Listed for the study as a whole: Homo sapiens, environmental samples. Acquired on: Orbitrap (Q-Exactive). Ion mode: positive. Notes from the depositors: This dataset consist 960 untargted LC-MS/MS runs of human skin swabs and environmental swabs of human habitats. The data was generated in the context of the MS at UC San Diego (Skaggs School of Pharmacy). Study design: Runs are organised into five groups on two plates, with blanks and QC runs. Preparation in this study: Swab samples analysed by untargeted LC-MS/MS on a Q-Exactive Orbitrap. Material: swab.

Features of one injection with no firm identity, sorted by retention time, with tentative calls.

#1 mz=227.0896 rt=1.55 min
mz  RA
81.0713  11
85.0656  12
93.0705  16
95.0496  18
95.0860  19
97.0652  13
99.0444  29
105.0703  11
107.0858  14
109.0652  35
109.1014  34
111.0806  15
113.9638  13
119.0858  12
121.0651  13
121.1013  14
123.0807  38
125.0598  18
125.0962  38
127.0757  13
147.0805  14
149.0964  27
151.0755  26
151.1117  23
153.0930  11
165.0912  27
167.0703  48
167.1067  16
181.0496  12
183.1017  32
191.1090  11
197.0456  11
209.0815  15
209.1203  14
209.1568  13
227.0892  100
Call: Likely formula C9H16O5 ([M+Na]+, ion C9H16NaO5+). This ion alone may not settle the call.
Annotated peaks: m/z 227.0892 C9H16NaO5+ (precursor); m/z 167.0703 C9H11O3+ (H5NaO2 lost); m/z 151.0755 C9H11O2+ (H5NaO3 lost); m/z 127.0757 C7H11O2+; m/z 125.0598 C7H9O2+; m/z 121.0651 C8H9O+; m/z 119.0858 C9H11+; m/z 111.0806 C7H11O+; m/z 109.1014 C8H13+; m/z 109.0652 C7H9O+; m/z 107.0858 C8H11+; m/z 105.0703 C8H9+; m/z 99.0444 C5H7O2+; m/z 97.0652 C6H9O+; m/z 95.0860 C7H11+; m/z 95.0496 C6H7O+; m/z 93.0705 C7H9+; m/z 85.0656 C5H9O+

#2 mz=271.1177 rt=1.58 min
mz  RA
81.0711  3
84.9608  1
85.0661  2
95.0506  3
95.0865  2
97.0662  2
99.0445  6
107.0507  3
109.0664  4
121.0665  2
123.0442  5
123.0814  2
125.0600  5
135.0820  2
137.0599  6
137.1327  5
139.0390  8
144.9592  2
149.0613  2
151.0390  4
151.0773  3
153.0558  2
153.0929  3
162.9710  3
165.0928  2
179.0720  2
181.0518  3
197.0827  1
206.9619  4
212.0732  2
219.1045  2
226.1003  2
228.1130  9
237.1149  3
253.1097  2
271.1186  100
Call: Mass differences fit HNCO to 228.1130, C6H10O4 to 125.0600, C6H8O6 to 95.0865. Fragments with one fitting formula: 139.0390 C7H7O3+, 137.1327 C10H17+, 125.0600 C7H9O2+, 123.0442 C7H7O2+, 99.0445 C5H7O2+.

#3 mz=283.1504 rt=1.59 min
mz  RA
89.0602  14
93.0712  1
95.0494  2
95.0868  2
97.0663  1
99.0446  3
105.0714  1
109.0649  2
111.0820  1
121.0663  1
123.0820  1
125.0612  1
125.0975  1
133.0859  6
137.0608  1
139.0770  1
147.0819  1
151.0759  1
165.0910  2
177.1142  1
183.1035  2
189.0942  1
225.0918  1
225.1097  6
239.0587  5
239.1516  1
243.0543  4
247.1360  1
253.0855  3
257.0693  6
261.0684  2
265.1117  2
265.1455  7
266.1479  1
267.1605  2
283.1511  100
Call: Ion formula probably C13H24NaO5+. This scan alone may not settle the call.
Annotated peaks: m/z 283.1511 C13H24NaO5+ (precursor); m/z 225.1097 C10H18NaO4+ (C3H6O lost); m/z 165.0910 C10H13O2+; m/z 151.0759 C9H11O2+; m/z 137.0608 C8H9O2+; m/z 109.0649 C7H9O+; m/z 99.0446 C5H7O2+; m/z 95.0494 C6H7O+; m/z 89.0602 C4H9O2+

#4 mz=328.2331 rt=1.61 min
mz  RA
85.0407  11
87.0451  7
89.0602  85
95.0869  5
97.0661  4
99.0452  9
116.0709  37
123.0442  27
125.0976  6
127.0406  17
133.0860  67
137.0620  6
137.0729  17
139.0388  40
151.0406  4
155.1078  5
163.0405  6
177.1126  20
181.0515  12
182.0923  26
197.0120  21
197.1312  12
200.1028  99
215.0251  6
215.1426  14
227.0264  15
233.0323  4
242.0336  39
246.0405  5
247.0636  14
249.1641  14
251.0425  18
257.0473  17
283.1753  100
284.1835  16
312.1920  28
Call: Ion formula probably C14H34NO7+. This scan alone may not settle the call.

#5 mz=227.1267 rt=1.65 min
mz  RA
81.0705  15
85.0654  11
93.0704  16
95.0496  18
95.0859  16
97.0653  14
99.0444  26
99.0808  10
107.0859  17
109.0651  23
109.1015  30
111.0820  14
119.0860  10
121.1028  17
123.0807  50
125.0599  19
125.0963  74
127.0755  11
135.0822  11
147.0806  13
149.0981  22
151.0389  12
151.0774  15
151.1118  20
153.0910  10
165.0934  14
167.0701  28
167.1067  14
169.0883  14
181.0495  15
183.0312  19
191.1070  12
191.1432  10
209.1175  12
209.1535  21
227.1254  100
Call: Mass differences fit H2O to 209.1175, 2 H2O to 191.1070, C2H4O2 to 167.1067. Formula candidates: C12H19O4+, score 0.68. Top candidate: [M+H]+ of C12H18O4. Under C12H19O4+: assigned ions: 209.1175 C12H17O3+, 191.1070 C12H15O2+, 167.1067 C10H15O2+, 167.0701 C9H11O3+, 153.0910 C9H13O2+, 151.1118 C10H15O+, 147.0806 C10H11O+, 127.0755 C7H11O2+, 125.0599 C7H9O2+, 119.0860 C9H11+, 109.1015 C8H13+, 109.0651 C7H9O+, 107.0859 C8H11+, 99.0808 C6H11O+, 99.0444 C5H7O2+, 97.0653 C6H9O+, 95.0859 C7H11+, 95.0496 C6H7O+, 93.0704 C7H9+, 85.0654 C5H9O+, 81.0705 C6H9+.

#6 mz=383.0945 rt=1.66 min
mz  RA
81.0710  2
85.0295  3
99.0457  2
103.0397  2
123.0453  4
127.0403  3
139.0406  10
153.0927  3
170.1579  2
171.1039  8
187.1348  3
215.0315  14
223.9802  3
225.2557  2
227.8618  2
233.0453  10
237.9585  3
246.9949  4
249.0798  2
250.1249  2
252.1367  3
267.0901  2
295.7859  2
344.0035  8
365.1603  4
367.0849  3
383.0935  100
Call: Ion formula probably C15H20NaO10+. This scan alone may not settle the call.

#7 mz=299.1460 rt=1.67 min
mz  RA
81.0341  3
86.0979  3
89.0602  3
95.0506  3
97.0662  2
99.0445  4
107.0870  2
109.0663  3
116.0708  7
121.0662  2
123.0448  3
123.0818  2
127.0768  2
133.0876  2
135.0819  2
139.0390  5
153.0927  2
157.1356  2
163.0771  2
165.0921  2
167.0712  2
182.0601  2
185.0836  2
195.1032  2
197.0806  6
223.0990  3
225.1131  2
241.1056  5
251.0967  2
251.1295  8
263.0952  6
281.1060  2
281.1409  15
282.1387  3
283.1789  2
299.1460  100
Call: Fragments with one fitting formula: 116.0708 C5H10NO2+, 99.0445 C5H7O2+, 89.0602 C4H9O2+, 81.0341 C5H5O+.

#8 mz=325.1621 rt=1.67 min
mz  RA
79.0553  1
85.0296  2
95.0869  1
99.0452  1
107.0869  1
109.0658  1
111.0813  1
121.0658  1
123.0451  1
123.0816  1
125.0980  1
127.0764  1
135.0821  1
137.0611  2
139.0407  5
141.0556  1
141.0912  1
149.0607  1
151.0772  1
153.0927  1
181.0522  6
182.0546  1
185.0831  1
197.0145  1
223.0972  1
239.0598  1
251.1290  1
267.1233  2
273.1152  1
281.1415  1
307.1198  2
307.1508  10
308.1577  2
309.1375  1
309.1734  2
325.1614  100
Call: Likely formula C15H26O6 ([M+Na]+, ion C15H26NaO6+).

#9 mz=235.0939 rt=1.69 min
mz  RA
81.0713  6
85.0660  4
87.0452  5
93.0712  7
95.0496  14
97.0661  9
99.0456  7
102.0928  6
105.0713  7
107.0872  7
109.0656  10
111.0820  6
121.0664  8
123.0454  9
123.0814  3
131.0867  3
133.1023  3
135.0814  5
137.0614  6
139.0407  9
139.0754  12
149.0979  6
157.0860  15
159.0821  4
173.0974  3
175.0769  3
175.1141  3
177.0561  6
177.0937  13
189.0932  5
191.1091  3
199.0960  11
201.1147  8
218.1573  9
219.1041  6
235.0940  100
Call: Ion formula C11H16NaO4+; adduct and structure open. This scan alone may not settle the call.

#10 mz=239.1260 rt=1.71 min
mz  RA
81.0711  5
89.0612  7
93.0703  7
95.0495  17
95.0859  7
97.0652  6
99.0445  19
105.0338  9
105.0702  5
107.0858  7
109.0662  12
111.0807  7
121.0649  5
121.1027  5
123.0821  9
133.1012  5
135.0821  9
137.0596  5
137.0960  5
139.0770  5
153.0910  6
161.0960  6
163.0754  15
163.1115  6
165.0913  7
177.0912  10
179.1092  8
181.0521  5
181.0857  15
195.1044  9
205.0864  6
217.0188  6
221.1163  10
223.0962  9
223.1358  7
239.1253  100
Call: Ion formula probably C11H20NaO4+. This scan alone may not settle the call.

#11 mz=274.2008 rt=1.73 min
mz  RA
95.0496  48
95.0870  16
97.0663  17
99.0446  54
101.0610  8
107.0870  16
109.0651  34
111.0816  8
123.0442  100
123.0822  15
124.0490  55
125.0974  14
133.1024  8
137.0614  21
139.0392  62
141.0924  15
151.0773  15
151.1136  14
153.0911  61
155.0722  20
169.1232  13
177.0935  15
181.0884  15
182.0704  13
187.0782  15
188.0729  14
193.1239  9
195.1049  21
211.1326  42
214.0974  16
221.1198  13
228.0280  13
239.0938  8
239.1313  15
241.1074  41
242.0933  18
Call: Ion formula probably C14H28NO4+. This scan alone may not settle the call.

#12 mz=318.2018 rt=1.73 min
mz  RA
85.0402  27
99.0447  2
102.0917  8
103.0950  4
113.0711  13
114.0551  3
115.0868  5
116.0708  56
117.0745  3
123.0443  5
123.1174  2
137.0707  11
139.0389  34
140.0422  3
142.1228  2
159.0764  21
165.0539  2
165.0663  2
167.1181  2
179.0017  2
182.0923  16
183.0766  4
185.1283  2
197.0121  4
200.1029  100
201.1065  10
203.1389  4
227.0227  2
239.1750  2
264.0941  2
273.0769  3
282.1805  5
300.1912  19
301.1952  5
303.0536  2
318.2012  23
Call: Ion formula probably C14H28N3O5+.
Annotated peaks: m/z 318.2012 C14H28N3O5+ (precursor); m/z 300.1912 C14H26N3O4+ (H2O lost); m/z 282.1805 C14H24N3O3+ (2 H2O lost); m/z 203.1389 C9H19N2O3+; m/z 200.1029 C8H14N3O3+; m/z 159.0764 C6H11N2O3+; m/z 139.0389 C7H7O3+; m/z 137.0707 C7H9N2O+; m/z 123.0443 C7H7O2+; m/z 116.0708 C5H10NO2+; m/z 115.0868 C5H11N2O+; m/z 113.0711 C5H9N2O+; m/z 102.0917 C5H12NO+; m/z 85.0402 C3H5N2O+

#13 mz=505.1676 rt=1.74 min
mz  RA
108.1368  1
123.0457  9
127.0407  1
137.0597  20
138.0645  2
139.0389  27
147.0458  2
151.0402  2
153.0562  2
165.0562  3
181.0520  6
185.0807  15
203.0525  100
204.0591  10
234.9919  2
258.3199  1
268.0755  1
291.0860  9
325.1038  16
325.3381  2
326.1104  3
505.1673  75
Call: [M+Na]+ of C23H30O11; a weak lead is Hovetrichoside A, COc1cc(C(CO)C(OC2OC(CO)C(O)C(O)C2O)c2ccc(O)c(OC)c2)ccc1O or something close to it. Likely class: Stilbenes.
Candidates for C23H30O11 [M+Na]+, with the chance of each: Hovetrichoside A, COc1cc(C(CO)C(OC2OC(CO)C(O)C(O)C2O)c2ccc(O)c(OC)c2)ccc1O (0.62); something else (0.38)
Annotated peaks: m/z 505.1673 C23H30NaO11+ (precursor); m/z 325.1038 C17H18NaO5+; m/z 291.0860 C15H15O6+; m/z 203.0525 C6H12NaO6+; m/z 185.0807 C9H13O4+; m/z 139.0389 C7H7O3+; m/z 137.0597 C8H9O2+

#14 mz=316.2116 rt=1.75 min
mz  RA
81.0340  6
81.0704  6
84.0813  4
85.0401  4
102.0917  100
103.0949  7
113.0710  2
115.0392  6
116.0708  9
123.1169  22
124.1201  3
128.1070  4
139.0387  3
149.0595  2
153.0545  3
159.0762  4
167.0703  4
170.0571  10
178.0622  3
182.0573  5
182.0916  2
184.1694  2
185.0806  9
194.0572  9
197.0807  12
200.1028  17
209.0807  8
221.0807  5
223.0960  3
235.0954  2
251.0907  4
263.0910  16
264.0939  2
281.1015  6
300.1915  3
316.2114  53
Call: Likely formula C16H29NO5 ([M+H]+, ion C16H30NO5+).
Candidates for C16H29NO5 [M+H]+, with the chance of each: COC(=O)CCC(=O)OCCN1C(C)(C)CC(O)CC1(C)C (0.13); something else (0.87)
Annotated peaks: m/z 316.2114 C16H30NO5+ (precursor); m/z 185.0806 C9H13O4+; m/z 167.0703 C9H11O3+; m/z 123.1169 C9H15+; m/z 116.0708 C5H10NO2+; m/z 115.0392 C5H7O3+; m/z 102.0917 C5H12NO+; m/z 81.0704 C6H9+; m/z 81.0340 C5H5O+

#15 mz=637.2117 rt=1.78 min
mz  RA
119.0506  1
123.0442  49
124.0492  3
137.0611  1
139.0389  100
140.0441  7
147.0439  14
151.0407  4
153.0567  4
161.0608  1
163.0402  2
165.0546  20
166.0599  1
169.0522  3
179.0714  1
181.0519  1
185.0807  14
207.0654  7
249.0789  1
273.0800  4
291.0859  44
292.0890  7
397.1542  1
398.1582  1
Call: Fragments with one fitting formula: 139.0389 C7H7O3+, 123.0442 C7H7O2+.

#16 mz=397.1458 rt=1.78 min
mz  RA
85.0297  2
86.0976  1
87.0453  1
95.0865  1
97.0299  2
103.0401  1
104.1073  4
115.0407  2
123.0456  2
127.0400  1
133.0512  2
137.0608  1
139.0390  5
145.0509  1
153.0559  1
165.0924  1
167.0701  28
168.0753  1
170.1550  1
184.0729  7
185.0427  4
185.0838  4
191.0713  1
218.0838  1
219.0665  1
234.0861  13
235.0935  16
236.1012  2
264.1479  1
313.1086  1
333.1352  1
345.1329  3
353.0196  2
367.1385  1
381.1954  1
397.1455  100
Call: Likely formula C17H26O9 ([M+Na]+, ion C17H26NaO9+).
Candidates for C17H26O9 [M+Na]+, with the chance of each: Dihydrosyringin, COc1cc(CCCO)cc(OC)c1OC1OC(CO)C(O)C(O)C1O (0.25); something else (0.75)
Annotated peaks: m/z 397.1455 C17H26NaO9+ (precursor); m/z 235.0935 C11H16NaO4+; m/z 234.0861 C11H15NaO4+•; m/z 185.0427 C6H10NaO5+; m/z 184.0729 C9H12O4+•; m/z 167.0701 C9H11O3+; m/z 139.0390 C7H7O3+
